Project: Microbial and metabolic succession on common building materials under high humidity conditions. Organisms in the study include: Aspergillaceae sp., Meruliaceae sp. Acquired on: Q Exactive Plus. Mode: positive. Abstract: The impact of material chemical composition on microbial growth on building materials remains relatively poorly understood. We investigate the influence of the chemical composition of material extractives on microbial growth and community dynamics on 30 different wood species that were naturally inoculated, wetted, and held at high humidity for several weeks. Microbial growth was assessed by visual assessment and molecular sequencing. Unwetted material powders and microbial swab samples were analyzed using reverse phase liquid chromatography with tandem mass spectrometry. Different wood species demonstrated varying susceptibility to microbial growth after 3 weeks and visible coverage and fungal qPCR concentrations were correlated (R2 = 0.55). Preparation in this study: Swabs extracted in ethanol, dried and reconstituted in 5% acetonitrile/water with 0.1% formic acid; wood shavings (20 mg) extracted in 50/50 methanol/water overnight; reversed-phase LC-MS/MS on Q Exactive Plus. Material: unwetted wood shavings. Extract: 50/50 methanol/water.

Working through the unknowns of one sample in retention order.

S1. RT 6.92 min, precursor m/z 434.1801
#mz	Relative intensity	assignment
188.0704	100	C11H10NO2+
234.0758	78	C12H12NO4+
222.0758	67	C11H12NO4+
176.0705	40	C10H10NO2+
252.0861	14	C12H14NO5+ (C10H14O3 lost)
206.0811	9	C11H12NO3+
235.0810	8
161.0595	8	C10H9O2+
189.0740	7
208.0597	6	C10H10NO4+
223.0789	5
190.0859	5	C11H12NO2+
163.0754	4
194.0811	3
Best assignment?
Ion formula probably C22H28NO8+. Confidence 0.76.

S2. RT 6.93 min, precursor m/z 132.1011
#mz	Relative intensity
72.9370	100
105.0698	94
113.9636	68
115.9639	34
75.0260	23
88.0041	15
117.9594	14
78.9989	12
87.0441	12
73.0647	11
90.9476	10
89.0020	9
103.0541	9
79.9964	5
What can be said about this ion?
Ion formula probably C6H14NO2+. A better scan would help confirm this. Some main peaks are unassigned, so the spectrum may be mixed.

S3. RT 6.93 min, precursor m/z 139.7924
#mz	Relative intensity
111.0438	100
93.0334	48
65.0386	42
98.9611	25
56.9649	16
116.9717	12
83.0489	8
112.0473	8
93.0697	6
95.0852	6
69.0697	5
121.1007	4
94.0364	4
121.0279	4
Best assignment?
No confident match or formula.

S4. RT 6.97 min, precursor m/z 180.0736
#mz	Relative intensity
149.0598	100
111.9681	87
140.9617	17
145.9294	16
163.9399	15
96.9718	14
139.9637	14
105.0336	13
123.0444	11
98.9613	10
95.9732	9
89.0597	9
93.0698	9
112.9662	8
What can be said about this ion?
Fragments with one fitting formula: 89.0597 C4H9O2+.

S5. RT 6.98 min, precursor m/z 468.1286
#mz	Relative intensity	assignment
316.0808	100	C16H14NO6+ (C8H8O3 lost)
380.9930	27
123.0440	26	C7H7O2+
270.0761	24	C15H12NO4+ (C9H10O5 lost)
147.0438	12	C9H7O2+
304.0810	9	C15H14NO6+ (C9H8O3 lost)
153.0177	7	C7H5O4+
352.9958	7
401.4812	7
258.0762	7	C14H12NO4+
271.2277	6
126.1515	6
89.9876	6
94.0651	5	C6H8N+
What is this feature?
Ion formula probably C24H22NO9+. Another ion of the same compound would help confirm this. Confidence 0.68.

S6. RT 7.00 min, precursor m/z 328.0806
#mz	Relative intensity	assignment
282.0758	100	C16H12NO4+ (CH2O2 lost)
328.0810	91	C17H14NO6+ (precursor)
254.0809	70	C15H12NO3+ (C2H2O3 lost)
300.0864	59	C16H14NO5+ (CO lost)
226.0861	10	C14H12NO2+ (C3H2O4 lost)
283.0793	9
98.9842	7
255.0839	6
301.0892	6
75.0261	6
236.0703	5	C15H10NO2+ (C2H4O4 lost)
212.0706	4	C13H10NO2+ (C4H4O4 lost)
199.0626	4
Best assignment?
Ion C17H14NO6+, likely [M+H]+ of C17H13NO6; structure open. Confidence 0.87.
Chance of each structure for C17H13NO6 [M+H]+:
O=C(O)c1cc2cc(O)c(O)cc2c(Cc2ccc(O)c(O)c2)n1: 23%
O=C(O)c1cc(Cc2ccc(O)c(O)c2)c2cc(O)c(O)cc2n1: 3%
none of these: 74%

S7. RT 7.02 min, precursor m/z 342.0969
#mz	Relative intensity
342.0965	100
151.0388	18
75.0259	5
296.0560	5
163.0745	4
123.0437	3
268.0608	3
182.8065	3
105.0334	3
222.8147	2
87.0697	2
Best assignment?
Precursor loses C2H6O to 296.0560. Tentative formulas, best first: C18H16NO6+ (67% of fragment height). Under C18H16NO6+: fragments: 296.0560 C16H10NO5+, 268.0608 C15H10NO4+, 163.0745 C10H11O2+, 151.0388 C8H7O3+, 123.0437 C7H7O2+, 105.0334 C7H5O+.

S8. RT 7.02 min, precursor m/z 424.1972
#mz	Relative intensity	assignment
197.0806	100	C10H13O4+
167.0700	46	C9H11O3+
209.0808	12	C11H13O4+
272.0924	12
177.0543	11	C10H9O3+
149.0595	6	C9H9O2+
181.0856	5	C10H13O3+
198.0837	5
123.0437	4	C7H7O2+
179.0699	3
Which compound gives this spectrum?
Ion C21H30NO8+, likely [M+NH4]+ of C21H26O8; structure open. Confidence 0.80.

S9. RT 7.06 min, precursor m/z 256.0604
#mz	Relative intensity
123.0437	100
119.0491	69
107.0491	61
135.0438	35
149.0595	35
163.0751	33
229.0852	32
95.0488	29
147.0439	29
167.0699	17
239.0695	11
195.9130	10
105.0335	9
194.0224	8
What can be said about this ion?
Ion formula C14H10NO4+; adduct and structure open.

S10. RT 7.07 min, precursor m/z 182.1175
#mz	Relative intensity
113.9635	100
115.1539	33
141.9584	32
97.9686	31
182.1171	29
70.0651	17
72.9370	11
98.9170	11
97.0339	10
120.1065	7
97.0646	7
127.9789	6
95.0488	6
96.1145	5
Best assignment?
Ion formula probably C10H16NO2+. The call may need more than this one scan. Some main peaks are unassigned, so the spectrum may be mixed.

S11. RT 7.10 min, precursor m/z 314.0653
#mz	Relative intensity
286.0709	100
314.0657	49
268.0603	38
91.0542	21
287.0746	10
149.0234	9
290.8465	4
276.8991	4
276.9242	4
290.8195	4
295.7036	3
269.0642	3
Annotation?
Precursor loses CO to 286.0709, CH2O2 to 268.0603. Tentative formulas, best first: C16H12NO6+ (49% of fragment height). Top candidate: [M+H]+ of C16H11NO6. Under C16H12NO6+: peaks explained: 286.0709 C15H12NO5+, 268.0603 C15H10NO4+, 149.0234 C8H5O3+, 91.0542 C7H7+.

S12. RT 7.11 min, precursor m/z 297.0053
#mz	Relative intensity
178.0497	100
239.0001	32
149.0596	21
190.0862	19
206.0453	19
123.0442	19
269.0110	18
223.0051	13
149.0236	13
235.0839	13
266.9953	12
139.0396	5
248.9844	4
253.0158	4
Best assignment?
Precursor loses CO to 269.0110, CH2O to 266.9953, C2H2O3 to 223.0051. Fragments with one fitting formula: 123.0442 C7H7O2+.

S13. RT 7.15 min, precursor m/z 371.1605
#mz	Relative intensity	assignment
105.0333	100	C7H5O+
73.0467	59
187.0757	45	C12H11O2+ (C8H12N2O3 lost)
111.0439	38	C6H7O2+
308.1278	28	C19H18NO3+ (CH5NO2 lost)
101.0596	27	C5H9O2+
220.0602	26	C11H10NO4+ (C9H13NO lost)
285.0100	24
250.1069	24	C13H16NO4+ (C7H7NO lost)
325.1551	19	C19H21N2O3+ (CH2O2 lost)
268.9787	11
129.0541	10	C6H9O3+
83.0491	9	C5H7O+
371.1598	9	C20H23N2O5+ (precursor)
Identity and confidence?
Ion formula probably C20H23N2O5+. Confidence 0.88.

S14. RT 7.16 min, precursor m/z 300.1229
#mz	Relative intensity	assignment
237.0905	100	C16H13O2+ (CH5NO2 lost)
254.1165	65	C16H16NO2+ (CH2O2 lost)
300.1226	58	C17H18NO4+ (precursor)
167.0700	31	C9H11O3+ (C8H7NO lost)
219.0808	24	C16H11O+ (CH7NO3 lost)
227.0703	14	C14H11O3+ (C3H7NO lost)
208.0607	9	C10H10NO4+ (C7H8 lost)
179.0527	8
162.0548	8	C9H8NO2+ (C8H10O2 lost)
282.0748	8
178.0497	8	C9H8NO3+ (C8H10O lost)
163.0622	8
123.0442	6	C7H7O2+ (C10H11NO2 lost)
237.1125	6
Which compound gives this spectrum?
[M+H]+ of C17H17NO4; a weak lead is O=C(O)C1Cc2cc(O)c(O)cc2C(Cc2ccccc2)N1 or something close to it. Confidence 0.51.
Chance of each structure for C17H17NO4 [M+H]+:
O=C(O)C1Cc2cc(O)c(O)cc2C(Cc2ccccc2)N1: 35%
O=C(O)C1Cc2c(ccc(O)c2OCc2ccccc2)CN1: 4%
none of these: 61%

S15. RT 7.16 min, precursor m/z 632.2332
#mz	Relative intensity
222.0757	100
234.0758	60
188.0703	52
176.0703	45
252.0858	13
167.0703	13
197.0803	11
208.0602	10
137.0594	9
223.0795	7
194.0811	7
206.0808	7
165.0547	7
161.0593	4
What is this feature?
Tentative formulas, best first: C31H38NO13+ (91% of fragment height). Under C31H38NO13+: assigned ions: 252.0858 C12H14NO5+, 234.0758 C12H12NO4+, 222.0757 C11H12NO4+, 208.0602 C10H10NO4+, 206.0808 C11H12NO3+, 197.0803 C10H13O4+, 194.0811 C10H12NO3+, 188.0703 C11H10NO2+, 176.0703 C10H10NO2+, 167.0703 C9H11O3+, 165.0547 C9H9O3+, 161.0593 C10H9O2+, 137.0594 C8H9O2+.
